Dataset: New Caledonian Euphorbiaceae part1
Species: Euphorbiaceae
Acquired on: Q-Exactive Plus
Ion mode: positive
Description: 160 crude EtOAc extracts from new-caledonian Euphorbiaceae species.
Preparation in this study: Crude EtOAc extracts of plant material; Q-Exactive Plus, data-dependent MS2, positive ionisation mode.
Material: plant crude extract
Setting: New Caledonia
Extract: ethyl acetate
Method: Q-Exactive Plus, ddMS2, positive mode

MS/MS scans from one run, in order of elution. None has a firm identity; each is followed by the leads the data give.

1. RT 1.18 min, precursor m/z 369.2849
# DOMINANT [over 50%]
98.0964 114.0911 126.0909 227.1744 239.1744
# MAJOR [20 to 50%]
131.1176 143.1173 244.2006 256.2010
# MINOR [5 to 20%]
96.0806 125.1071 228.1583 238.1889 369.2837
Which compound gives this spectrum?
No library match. Formula: undetermined. Small ions: 131.1176 C6H15N2O+, 125.1071 C7H13N2+, 114.0911 C6H12NO+, 98.0964 C6H12N+, 96.0806 C6H10N+.

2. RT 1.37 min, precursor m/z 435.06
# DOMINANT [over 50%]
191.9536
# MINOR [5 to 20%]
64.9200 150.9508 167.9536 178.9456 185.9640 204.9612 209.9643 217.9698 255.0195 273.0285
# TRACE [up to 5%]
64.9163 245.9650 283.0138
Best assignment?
Likely inorganic or metal-containing ion. Estimated probability 0.80.

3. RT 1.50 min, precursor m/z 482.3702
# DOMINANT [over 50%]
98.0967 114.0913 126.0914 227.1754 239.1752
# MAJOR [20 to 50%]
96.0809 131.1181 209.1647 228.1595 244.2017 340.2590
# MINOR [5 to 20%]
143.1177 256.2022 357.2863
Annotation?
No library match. Formula: undetermined. Small ions: 143.1177 C7H15N2O+, 131.1181 C6H15N2O+, 126.0914 C7H12NO+, 114.0913 C6H12NO+, 98.0967 C6H12N+, 96.0809 C6H10N+.
